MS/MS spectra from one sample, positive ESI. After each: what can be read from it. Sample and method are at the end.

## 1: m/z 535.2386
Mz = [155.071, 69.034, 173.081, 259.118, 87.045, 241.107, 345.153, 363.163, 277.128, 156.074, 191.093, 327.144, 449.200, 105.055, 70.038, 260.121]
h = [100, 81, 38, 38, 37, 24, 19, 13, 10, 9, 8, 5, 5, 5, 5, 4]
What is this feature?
[M+H]+ of C24H38O13; best candidate, uncertain: CC(O)CC(=O)OC(C)CC(=O)OC(C)CC(=O)OC(C)CC(=O)OC(C)CC(=O)OC(C)CC(=O)O. Confidence 0.68. Eluted at 8.3 min.
Structure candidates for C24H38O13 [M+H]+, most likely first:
- CC(O)CC(=O)OC(C)CC(=O)OC(C)CC(=O)OC(C)CC(=O)OC(C)CC(=O)OC(C)CC(=O)O 68%
- other 32%
Peak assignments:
- m/z 69.034 C4H5O+
- m/z 87.045 C4H7O2+
- m/z 105.055 C4H9O3+
- m/z 155.071 C8H11O3+
- m/z 173.081 C8H13O4+
- m/z 191.093 C8H15O5+
- m/z 241.107 C12H17O5+
- m/z 259.118 C12H19O6+
- m/z 277.128 C12H21O7+
- m/z 327.144 C16H23O7+
- m/z 449.200 C20H33O11+ (loss of C4H6O2)

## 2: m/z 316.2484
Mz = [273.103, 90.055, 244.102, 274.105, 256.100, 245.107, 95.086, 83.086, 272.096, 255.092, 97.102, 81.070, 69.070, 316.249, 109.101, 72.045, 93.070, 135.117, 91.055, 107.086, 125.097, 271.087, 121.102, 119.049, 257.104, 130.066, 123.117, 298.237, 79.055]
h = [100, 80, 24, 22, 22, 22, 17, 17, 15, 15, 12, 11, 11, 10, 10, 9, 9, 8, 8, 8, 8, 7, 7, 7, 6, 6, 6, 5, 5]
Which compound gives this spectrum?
Best ion formula, uncertain: C17H34NO4+. Some main peaks are unassigned, so the spectrum may be mixed. Eluted at 8.7 min.

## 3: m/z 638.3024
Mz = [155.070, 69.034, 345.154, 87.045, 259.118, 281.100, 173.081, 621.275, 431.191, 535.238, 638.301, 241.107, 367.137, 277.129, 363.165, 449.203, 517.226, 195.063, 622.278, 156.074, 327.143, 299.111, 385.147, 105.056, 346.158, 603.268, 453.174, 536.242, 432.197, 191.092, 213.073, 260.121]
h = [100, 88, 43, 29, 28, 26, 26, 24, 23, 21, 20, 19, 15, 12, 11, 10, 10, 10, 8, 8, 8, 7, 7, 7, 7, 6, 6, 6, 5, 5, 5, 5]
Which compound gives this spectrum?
[M+NH4]+ of C28H44O15, probably CC(O)CC(=O)OC(C)CC(=O)OC(C)CC(=O)OC(C)CC(=O)OC(C)CC(=O)OC(C)CC(=O)OC(C)CC(=O)O. Likely class: Carboxylic acids and derivatives. Confidence 0.72. Eluted at 9.1 min.
Structure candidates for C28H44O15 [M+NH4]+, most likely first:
- CC(O)CC(=O)OC(C)CC(=O)OC(C)CC(=O)OC(C)CC(=O)OC(C)CC(=O)OC(C)CC(=O)OC(C)CC(=O)O 72%
- other 28%
Peak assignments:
- m/z 69.034 C4H5O+
- m/z 87.045 C4H7O2+
- m/z 105.056 C4H9O3+
- m/z 155.070 C8H11O3+
- m/z 173.081 C8H13O4+
- m/z 191.092 C8H15O5+
- m/z 241.107 C12H17O5+
- m/z 259.118 C12H19O6+
- m/z 277.129 C12H21O7+
- m/z 327.143 C16H23O7+
- m/z 345.154 C16H25O8+
- m/z 363.165 C16H27O9+
- m/z 431.191 C20H31O10+
- m/z 449.203 C20H33O11+ (loss of C8H15NO4)
- m/z 517.226 C24H37O12+ (loss of C4H11NO3)
- m/z 535.238 C24H39O13+ (loss of C4H9NO2)
- m/z 603.268 C28H43O14+ (loss of H2O + NH3)
- m/z 621.275 C28H45O15+ (loss of NH3)
- m/z 638.301 C28H48NO15+ precursor

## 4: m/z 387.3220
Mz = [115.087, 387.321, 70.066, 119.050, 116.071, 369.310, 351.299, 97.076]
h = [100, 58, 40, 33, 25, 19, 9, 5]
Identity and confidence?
[M+H]+ of C21H42N2O4; a weak lead is 3-hydroxyhexadecanoyl ornithine, CCCCCCCCCCCCCC(O)CC(=O)NC(CCCN)C(=O)O or something close to it. Likely class: Carboxylic acids and derivatives. Confidence 0.55. Eluted at 10.3 min.
Structure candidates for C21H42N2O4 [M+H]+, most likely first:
- 3-hydroxyhexadecanoyl ornithine, CCCCCCCCCCCCCC(O)CC(=O)NC(CCCN)C(=O)O 55%
- other 45%
Peak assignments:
- m/z 70.066 C4H8N+
- m/z 97.076 C5H9N2+
- m/z 115.087 C5H11N2O+
- m/z 116.071 C5H10NO2+
- m/z 119.050 C8H7O+
- m/z 387.321 C21H43N2O4+ precursor

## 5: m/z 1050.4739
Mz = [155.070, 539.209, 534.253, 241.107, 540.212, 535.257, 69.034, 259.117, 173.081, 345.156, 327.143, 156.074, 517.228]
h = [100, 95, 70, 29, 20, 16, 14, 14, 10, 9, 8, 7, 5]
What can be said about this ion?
The ion is C48H76NO24+. This ion alone may not settle the call. Some main peaks are unassigned, so the spectrum may be mixed. Eluted at 10.4 min.

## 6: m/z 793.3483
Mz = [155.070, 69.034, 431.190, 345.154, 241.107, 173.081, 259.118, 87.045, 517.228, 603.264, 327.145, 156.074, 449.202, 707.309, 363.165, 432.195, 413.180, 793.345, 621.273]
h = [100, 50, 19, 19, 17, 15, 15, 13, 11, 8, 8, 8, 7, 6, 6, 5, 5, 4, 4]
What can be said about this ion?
[M+H]+ of C36H56O19, probably CC(O)CC(=O)OC(C)CC(=O)OC(C)CC(=O)OC(C)CC(=O)OC(C)CC(=O)OC(C)CC(=O)OC(C)CC(=O)OC(C)CC(=O)OC(C)CC(=O)O. Likely class: Carboxylic acids and derivatives. Confidence 0.70. Eluted at 10.5 min.
Structure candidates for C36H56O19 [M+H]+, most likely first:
- CC(O)CC(=O)OC(C)CC(=O)OC(C)CC(=O)OC(C)CC(=O)OC(C)CC(=O)OC(C)CC(=O)OC(C)CC(=O)OC(C)CC(=O)OC(C)CC(=O)O 70%
- other 30%
Peak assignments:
- m/z 69.034 C4H5O+
- m/z 87.045 C4H7O2+
- m/z 155.070 C8H11O3+
- m/z 173.081 C8H13O4+
- m/z 241.107 C12H17O5+
- m/z 259.118 C12H19O6+
- m/z 327.145 C16H23O7+
- m/z 345.154 C16H25O8+
- m/z 363.165 C16H27O9+
- m/z 413.180 C20H29O9+
- m/z 431.190 C20H31O10+
- m/z 449.202 C20H33O11+
- m/z 517.228 C24H37O12+
- m/z 603.264 C28H43O14+ (loss of C8H14O5)
- m/z 793.345 C36H57O19+ precursor

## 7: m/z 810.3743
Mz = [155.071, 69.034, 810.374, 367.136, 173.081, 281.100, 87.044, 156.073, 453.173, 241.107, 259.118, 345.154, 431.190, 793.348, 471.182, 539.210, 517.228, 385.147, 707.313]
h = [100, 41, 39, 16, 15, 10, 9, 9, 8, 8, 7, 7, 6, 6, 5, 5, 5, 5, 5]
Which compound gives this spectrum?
[M+NH4]+ of C36H56O19, probably CC(O)CC(=O)OC(C)CC(=O)OC(C)CC(=O)OC(C)CC(=O)OC(C)CC(=O)OC(C)CC(=O)OC(C)CC(=O)OC(C)CC(=O)OC(C)CC(=O)O. Confidence 0.75. Eluted at 10.5 min.
Structure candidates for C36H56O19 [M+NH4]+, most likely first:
- CC(O)CC(=O)OC(C)CC(=O)OC(C)CC(=O)OC(C)CC(=O)OC(C)CC(=O)OC(C)CC(=O)OC(C)CC(=O)OC(C)CC(=O)OC(C)CC(=O)O 75%
- other 25%
Peak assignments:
- m/z 69.034 C4H5O+
- m/z 87.044 C4H7O2+
- m/z 155.071 C8H11O3+
- m/z 173.081 C8H13O4+
- m/z 241.107 C12H17O5+
- m/z 259.118 C12H19O6+
- m/z 345.154 C16H25O8+
- m/z 367.136 C28H17N+•
- m/z 517.228 C24H37O12+
- m/z 707.313 C32H51O17+ (loss of C4H9NO2)
- m/z 793.348 C36H57O19+ (loss of NH3)
- m/z 810.374 C36H60NO19+ precursor

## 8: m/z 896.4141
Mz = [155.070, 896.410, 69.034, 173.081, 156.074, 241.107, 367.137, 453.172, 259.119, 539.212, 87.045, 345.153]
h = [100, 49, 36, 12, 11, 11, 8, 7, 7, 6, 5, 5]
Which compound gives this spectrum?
[M+NH4]+ of C40H62O21, probably CC(O)CC(=O)OC(C)CC(=O)OC(C)CC(=O)OC(C)CC(=O)OC(C)CC(=O)OC(C)CC(=O)OC(C)CC(=O)OC(C)CC(=O)OC(C)CC(=O)OC(C)CC(=O)O. Likely class: Carboxylic acids and derivatives. Confidence 0.73. Eluted at 11.0 min.
Structure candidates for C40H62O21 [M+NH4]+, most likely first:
- CC(O)CC(=O)OC(C)CC(=O)OC(C)CC(=O)OC(C)CC(=O)OC(C)CC(=O)OC(C)CC(=O)OC(C)CC(=O)OC(C)CC(=O)OC(C)CC(=O)OC(C)CC(=O)O 73%
- other 27%
Peak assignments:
- m/z 69.034 C4H5O+
- m/z 155.070 C8H11O3+
- m/z 173.081 C8H13O4+
- m/z 241.107 C12H17O5+
- m/z 259.119 C12H19O6+
- m/z 453.172 C29H25O5+
- m/z 539.212 C26H35O12+
- m/z 896.410 C40H66NO21+ precursor

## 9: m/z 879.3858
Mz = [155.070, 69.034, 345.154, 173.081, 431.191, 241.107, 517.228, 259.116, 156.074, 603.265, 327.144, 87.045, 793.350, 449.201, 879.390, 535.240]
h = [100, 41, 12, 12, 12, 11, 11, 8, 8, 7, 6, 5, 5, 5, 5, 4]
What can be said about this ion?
[M+H]+ of C40H62O21, probably CC(O)CC(=O)OC(C)CC(=O)OC(C)CC(=O)OC(C)CC(=O)OC(C)CC(=O)OC(C)CC(=O)OC(C)CC(=O)OC(C)CC(=O)OC(C)CC(=O)OC(C)CC(=O)O. Confidence 0.75. Eluted at 11.0 min.
Structure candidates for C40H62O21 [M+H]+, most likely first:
- CC(O)CC(=O)OC(C)CC(=O)OC(C)CC(=O)OC(C)CC(=O)OC(C)CC(=O)OC(C)CC(=O)OC(C)CC(=O)OC(C)CC(=O)OC(C)CC(=O)OC(C)CC(=O)O 75%
- other 25%
Peak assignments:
- m/z 69.034 C4H5O+
- m/z 87.045 C4H7O2+
- m/z 155.070 C8H11O3+
- m/z 173.081 C8H13O4+
- m/z 241.107 C12H17O5+
- m/z 327.144 C16H23O7+
- m/z 345.154 C16H25O8+
- m/z 431.191 C20H31O10+
- m/z 449.201 C20H33O11+
- m/z 517.228 C24H37O12+
- m/z 535.240 C24H39O13+
- m/z 603.265 C28H43O14+
- m/z 793.350 C36H57O19+ (loss of C4H6O2)
- m/z 879.390 C40H63O21+ precursor

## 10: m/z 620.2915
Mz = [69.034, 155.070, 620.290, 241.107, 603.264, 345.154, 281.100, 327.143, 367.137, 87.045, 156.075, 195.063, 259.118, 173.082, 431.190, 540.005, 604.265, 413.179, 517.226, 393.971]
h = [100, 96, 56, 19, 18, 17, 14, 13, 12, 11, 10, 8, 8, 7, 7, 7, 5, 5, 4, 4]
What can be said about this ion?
[M+NH4]+ of C28H42O14; best candidate, uncertain: CC1CC(=O)OC(C)CC(=O)OC(C)CC(=O)OC(C)CC(=O)OC(C)CC(=O)OC(C)CC(=O)OC(C)CC(=O)O1. Confidence 0.64. Eluted at 11.1 min.
Structure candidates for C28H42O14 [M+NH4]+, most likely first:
- CC1CC(=O)OC(C)CC(=O)OC(C)CC(=O)OC(C)CC(=O)OC(C)CC(=O)OC(C)CC(=O)OC(C)CC(=O)O1 64%
- other 36%
Peak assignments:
- m/z 69.034 C4H5O+
- m/z 87.045 C4H7O2+
- m/z 155.070 C8H11O3+
- m/z 173.082 C8H13O4+
- m/z 241.107 C12H17O5+
- m/z 259.118 C12H19O6+
- m/z 327.143 C16H23O7+
- m/z 345.154 C16H25O8+
- m/z 431.190 C20H31O10+ (loss of C8H15NO4)
- m/z 603.264 C28H43O14+ (loss of NH3)
- m/z 620.290 C28H46NO14+ precursor

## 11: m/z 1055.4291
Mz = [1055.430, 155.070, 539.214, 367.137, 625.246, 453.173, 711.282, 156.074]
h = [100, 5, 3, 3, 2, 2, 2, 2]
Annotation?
Best ion formula, uncertain: C48H72NaO24+. Confidence 0.64. Eluted at 13.8 min.
Structure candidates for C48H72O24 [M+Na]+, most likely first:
- CC1CC(=O)OC(C)CC(=O)OC(C)CC(=O)OC(C)CC(=O)OC(C)CC(=O)OC(C)CC(=O)OC(C)CC(=O)OC(C)CC(=O)OC(C)CC(=O)OC(C)CC(=O)OC(C)CC(=O)OC(C)CC(=O)O1 (in silico) 13%
- other 87%
Peak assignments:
- m/z 155.070 C8H11O3+
- m/z 367.137 C16H24NaO8+
- m/z 625.246 C28H42NaO14+
- m/z 711.282 C32H48NaO16+
- m/z 1055.430 C48H72NaO24+ precursor

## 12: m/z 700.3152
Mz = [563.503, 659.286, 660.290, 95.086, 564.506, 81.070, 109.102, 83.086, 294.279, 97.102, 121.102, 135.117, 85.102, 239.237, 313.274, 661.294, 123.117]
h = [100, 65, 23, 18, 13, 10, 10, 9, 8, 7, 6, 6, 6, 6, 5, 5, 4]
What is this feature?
Small ions: 135.117 C10H15+, 121.102 C9H13+, 109.102 C8H13+, 97.102 C7H13+, 95.086 C7H11+, 85.102 C6H13+, 83.086 C6H11+, 81.070 C6H9+. No formula scored well. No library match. Eluted at 15.8 min.

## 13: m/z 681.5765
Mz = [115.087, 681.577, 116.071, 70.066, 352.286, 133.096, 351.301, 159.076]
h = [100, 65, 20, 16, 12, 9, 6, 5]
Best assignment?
[M+H]+ of C40H76N2O6; a weak lead is CCCCCCCCCCCCCC(CC(=O)NC(CCCN)C(=O)O)OC(=O)CC(O)CCCCCCCC1CC1CCCCCC or something close to it. Likely class: Carboxylic acids and derivatives. Confidence 0.53. Eluted at 15.9 min.
Structure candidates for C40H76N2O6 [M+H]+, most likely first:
- CCCCCCCCCCCCCC(CC(=O)NC(CCCN)C(=O)O)OC(=O)C(O)CCCCCCCCC1CC1CCCCCC 30%
- CCCCCCCCCCCCCC(CC(=O)NC(CCCN)C(=O)O)OC(=O)CC(O)CCCCCCCC1CC1CCCCCC 30%
- other 40%
Peak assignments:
- m/z 70.066 C4H8N+
- m/z 115.087 C5H11N2O+
- m/z 116.071 C5H10NO2+
- m/z 351.301 C21H39N2O2+
- m/z 352.286 C21H38NO3+
- m/z 681.577 C40H77N2O6+ precursor

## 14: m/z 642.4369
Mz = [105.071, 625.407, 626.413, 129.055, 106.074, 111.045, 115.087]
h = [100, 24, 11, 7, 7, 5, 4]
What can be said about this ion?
Best ion formula, uncertain: C38H60NO7+. Confidence 0.63. Eluted at 18.9 min.
Structure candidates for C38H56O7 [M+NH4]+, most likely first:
- CCCCCCCCCCCCCCCC(=O)OCC(O)C1OC(c2ccc(C)cc2)OC2COC(c3ccc(C)cc3)OC21 (in silico) 16%
- other 84%
Peak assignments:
- m/z 105.071 C8H9+
- m/z 111.045 C6H7O2+
- m/z 129.055 C6H9O3+

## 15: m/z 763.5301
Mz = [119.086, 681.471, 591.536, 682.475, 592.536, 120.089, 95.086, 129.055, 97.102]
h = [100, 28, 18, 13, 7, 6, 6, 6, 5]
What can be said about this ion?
Small ions: 129.055 C6H9O3+, 119.086 C9H11+, 95.086 C7H11+. No formula scored well. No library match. Eluted at 20.0 min.

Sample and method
Organism or sample type: Burkholderia cenocepacia
MS platform: impact II
Sample metadata: strain: J2315; extract: ethyl acetate; method: positive mode, impact II; medium: M9 minimal medium
Dataset: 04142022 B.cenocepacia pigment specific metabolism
